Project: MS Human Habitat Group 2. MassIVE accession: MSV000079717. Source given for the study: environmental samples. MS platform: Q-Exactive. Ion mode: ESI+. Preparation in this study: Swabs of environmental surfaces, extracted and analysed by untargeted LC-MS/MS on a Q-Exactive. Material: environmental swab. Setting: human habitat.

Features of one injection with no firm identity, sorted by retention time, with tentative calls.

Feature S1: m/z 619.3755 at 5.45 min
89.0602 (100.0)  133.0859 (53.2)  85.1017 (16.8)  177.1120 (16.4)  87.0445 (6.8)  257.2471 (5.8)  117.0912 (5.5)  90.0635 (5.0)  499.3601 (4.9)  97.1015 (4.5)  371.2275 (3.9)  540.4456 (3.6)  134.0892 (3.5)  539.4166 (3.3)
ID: Low-mass fragments fit 133.0859 C6H13O3+, 117.0912 C6H13O2+, 89.0602 C4H9O2+, 87.0445 C4H7O2+, 85.1017 C6H13+. Commonly read as 133.0859 (polyethylene glycol unit), 89.0602 (polyethylene glycol unit), though other structures fit. Formula: undetermined. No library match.

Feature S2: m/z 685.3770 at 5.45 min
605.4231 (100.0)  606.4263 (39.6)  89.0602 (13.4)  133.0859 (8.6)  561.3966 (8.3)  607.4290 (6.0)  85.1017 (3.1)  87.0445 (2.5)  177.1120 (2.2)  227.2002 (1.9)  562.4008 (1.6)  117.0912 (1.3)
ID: Likely formula C30H62O13S ([M+Na]+, ion C30H62NaO13S+). Confidence 0.79.
Candidates for C30H62O13S [M+Na]+, with the chance of each: CCCCCCCCCCCCOCCOCCOCCOCCOCCOCCOCCOCCOCCOS(=O)(=O)O: 0.48; not listed: 0.52
Assigned peaks: 605.4231: C30H62NaO10+ (SO3 lost); 561.3966: C28H58NaO9+ (C2H4O4S lost); 133.0859: C6H13O3+; 89.0602: C4H9O2+

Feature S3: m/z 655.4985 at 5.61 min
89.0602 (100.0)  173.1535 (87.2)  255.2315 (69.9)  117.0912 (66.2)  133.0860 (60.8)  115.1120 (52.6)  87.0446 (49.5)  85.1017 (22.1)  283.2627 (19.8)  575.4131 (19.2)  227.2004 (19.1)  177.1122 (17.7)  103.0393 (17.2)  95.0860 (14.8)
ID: Likely formula C34H70O11 ([M+H]+, ion C34H71O11+). Class: Organooxygen compounds. A better scan would help confirm this. Confidence 0.89.
Assigned peaks: 283.2627: C18H35O2+; 255.2315: C16H31O2+; 227.2004: C14H27O2+; 177.1122: C8H17O4+; 173.1535: C10H21O2+; 133.0860: C6H13O3+; 117.0912: C6H13O2+; 115.1120: C7H15O+; 103.0393: C4H7O3+; 95.0860: C7H11+; 89.0602: C4H9O2+; 87.0446: C4H7O2+; 85.1017: C6H13+

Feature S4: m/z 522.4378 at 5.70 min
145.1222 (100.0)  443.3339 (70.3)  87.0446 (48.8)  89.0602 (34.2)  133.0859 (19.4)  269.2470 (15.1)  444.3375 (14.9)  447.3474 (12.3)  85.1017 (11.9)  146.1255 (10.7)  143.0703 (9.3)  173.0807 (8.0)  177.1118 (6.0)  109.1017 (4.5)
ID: Best ion formula, uncertain: C28H60NO7+. This ion alone may not settle the call. Confidence 0.57.
Assigned peaks: 269.2470: C17H33O2+; 173.0807: C8H13O4+; 145.1222: C8H17O2+; 143.0703: C7H11O3+; 109.1017: C8H13+; 87.0446: C4H7O2+; 85.1017: C6H13+

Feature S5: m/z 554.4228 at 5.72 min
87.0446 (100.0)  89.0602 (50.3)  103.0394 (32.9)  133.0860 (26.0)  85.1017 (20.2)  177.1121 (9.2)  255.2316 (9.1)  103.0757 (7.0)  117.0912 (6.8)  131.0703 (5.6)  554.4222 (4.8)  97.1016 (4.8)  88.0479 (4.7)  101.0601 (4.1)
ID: Likely formula C28H56O9 ([M+NH4]+, ion C28H60NO9+). Confidence 0.80.
Candidates for C28H56O9 [M+NH4]+, with the chance of each: CCCCCCCCCCCCOCCOCCOCCOCCOCCOCCOCCOC(C)=O: 0.38; not listed: 0.62
Assigned peaks: 554.4222: C28H60NO9+ (precursor); 255.2316: C16H31O2+; 177.1121: C8H17O4+; 133.0860: C6H13O3+; 131.0703: C6H11O3+; 117.0912: C6H13O2+; 103.0757: C5H11O2+; 103.0394: C4H7O3+; 101.0601: C5H9O2+; 97.1016: C7H13+; 89.0602: C4H9O2+; 87.0446: C4H7O2+; 85.1017: C6H13+

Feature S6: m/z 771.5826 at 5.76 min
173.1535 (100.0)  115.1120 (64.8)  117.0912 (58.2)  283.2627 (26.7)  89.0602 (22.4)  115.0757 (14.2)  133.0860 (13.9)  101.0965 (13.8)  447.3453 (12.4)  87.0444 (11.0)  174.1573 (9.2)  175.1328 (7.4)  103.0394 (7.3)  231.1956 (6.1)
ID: Likely formula C40H82O13 ([M+H]+, ion C40H83O13+). Class: Organooxygen compounds. Confidence 0.81.
Candidates for C40H82O13 [M+H]+, with the chance of each: CCCCOC(C)COC(C)COC(C)COC(C)COC(C)COC(C)COC(C)COC(C)COC(C)COC(C)COC(C)COC(C)CO: 0.16; CCCCOCC(C)OCC(C)OCC(C)OCC(C)OCC(C)OCC(C)OCC(C)OCC(C)OCC(C)OCC(C)OCC(C)OCC(C)O: 0.15; CCCCOCCCOCCCOCCCOCCCOCCCOCCCOCCCOCCCOCCCOCCCOCCCOCCCO: 0.04; not listed: 0.65
Assigned peaks: 283.2627: C18H35O2+; 231.1956: C13H27O3+; 175.1328: C9H19O3+; 173.1535: C10H21O2+; 133.0860: C6H13O3+; 117.0912: C6H13O2+; 115.1120: C7H15O+; 115.0757: C6H11O2+; 103.0394: C4H7O3+; 101.0965: C6H13O+; 89.0602: C4H9O2+; 87.0444: C4H7O2+

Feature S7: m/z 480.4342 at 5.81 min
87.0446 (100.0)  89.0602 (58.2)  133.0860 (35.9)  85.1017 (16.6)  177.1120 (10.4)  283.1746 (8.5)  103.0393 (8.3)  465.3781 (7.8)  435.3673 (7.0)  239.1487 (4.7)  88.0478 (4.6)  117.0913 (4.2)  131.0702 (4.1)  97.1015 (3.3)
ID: Low-mass fragments fit 133.0860 C6H13O3+, 103.0393 C4H7O3+, 89.0602 C4H9O2+, 87.0446 C4H7O2+, 85.1017 C6H13+. Commonly read as 133.0860 (polyethylene glycol unit), 89.0602 (polyethylene glycol unit), though other structures fit. Formula: undetermined. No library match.

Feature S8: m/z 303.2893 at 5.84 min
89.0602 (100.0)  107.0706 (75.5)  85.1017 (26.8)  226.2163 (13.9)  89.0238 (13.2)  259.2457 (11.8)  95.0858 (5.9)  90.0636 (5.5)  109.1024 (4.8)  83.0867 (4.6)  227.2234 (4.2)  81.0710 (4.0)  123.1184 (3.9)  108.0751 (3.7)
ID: Ranked ion formulas (unconfirmed): C18H39O3+ (score 0.76, explains 48%). The first would be C18H38O3 as [M+H]+. Assuming C18H39O3+: fragments: 107.0706 C4H11O3+, 95.0858 C7H11+, 85.1017 C6H13+. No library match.
